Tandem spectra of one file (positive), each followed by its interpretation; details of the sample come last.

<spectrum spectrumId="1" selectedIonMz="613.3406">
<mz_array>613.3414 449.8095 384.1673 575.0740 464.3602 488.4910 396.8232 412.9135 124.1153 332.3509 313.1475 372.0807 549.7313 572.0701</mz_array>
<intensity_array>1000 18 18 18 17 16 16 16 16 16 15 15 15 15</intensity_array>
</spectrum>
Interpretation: Ion formula probably C26H54NaO14+. This ion alone may not settle the call. Elutes at 88 s.

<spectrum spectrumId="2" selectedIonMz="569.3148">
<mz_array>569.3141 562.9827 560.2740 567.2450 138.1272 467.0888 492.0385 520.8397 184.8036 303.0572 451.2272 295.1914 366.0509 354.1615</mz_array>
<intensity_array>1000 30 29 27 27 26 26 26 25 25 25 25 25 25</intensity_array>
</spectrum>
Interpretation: Ion formula probably C24H50NaO13+. This ion alone may not settle the call. Elutes at 89 s.

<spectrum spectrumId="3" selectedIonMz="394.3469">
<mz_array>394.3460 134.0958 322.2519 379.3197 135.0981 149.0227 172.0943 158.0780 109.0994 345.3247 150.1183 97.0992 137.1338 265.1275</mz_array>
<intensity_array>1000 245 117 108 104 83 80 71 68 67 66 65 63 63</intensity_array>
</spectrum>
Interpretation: [M+H]+ of C28H43N, probably DODPA, CC(C)(C)CC(C)(C)c1ccc(Nc2ccc(C(C)(C)CC(C)(C)C)cc2)cc1. Elutes at 174 s.

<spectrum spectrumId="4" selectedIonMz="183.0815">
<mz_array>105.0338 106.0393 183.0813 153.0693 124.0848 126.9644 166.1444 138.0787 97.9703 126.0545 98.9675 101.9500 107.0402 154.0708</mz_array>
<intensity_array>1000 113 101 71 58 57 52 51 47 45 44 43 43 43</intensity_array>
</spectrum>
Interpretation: Tentatively Benzophenone, O=C(c1ccccc1)c1ccccc1 or a related isomer (C13H10O, [M+H]+). A better scan would help confirm this. Confidence 0.56. Elutes at 615 s.
Candidates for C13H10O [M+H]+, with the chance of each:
- Benzophenone, O=C(c1ccccc1)c1ccccc1: 36%
- other: 64%
Annotated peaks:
- 183.0813 C13H11O+ (precursor)
- 153.0693 C12H9+ (CH2O lost)
- 105.0338 C7H5O+ (C6H6 lost)

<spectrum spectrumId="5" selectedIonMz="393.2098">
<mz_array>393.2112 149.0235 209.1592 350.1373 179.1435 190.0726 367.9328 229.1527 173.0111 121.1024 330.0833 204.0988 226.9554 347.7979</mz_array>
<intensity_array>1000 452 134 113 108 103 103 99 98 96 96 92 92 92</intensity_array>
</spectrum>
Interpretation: Small ions: 121.1024 C9H13+. No confident formula. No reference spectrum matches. Elutes at 918 s.

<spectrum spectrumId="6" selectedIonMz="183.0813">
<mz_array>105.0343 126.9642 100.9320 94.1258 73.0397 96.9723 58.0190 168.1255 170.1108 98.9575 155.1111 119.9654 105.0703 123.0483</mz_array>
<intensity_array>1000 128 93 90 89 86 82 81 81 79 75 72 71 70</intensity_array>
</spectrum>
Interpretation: [M+H]+ of C13H10O; best candidate, uncertain: Benzophenone, O=C(c1ccccc1)c1ccccc1. Confidence 0.61. Elutes at 1096 s.
Candidates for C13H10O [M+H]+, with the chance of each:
- Benzophenone, O=C(c1ccccc1)c1ccccc1: 61%
- other: 39%
Annotated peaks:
- 105.0343 C7H5O+ (C6H6 lost)

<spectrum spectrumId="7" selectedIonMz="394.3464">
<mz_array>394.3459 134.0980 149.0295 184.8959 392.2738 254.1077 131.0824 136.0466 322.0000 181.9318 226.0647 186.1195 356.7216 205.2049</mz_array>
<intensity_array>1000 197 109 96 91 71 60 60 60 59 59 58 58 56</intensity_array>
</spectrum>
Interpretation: Likely DODPA, CC(C)(C)CC(C)(C)c1ccc(Nc2ccc(C(C)(C)CC(C)(C)C)cc2)cc1 or a close isomer (C28H43N, [M+H]+). Elutes at 1135 s.

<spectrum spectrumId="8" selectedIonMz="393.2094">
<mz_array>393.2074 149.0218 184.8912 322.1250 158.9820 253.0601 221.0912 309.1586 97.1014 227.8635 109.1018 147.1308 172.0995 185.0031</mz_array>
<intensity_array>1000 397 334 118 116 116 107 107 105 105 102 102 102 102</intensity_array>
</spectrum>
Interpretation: Small ions: 109.1018 C8H13+, 97.1014 C7H13+. No confident formula. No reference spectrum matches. Elutes at 1154 s.

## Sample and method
Acquired on: maXis
Run type: blank
Project: Cave Bacteria Metabolic Profiling
Tags: Cave Bacteria
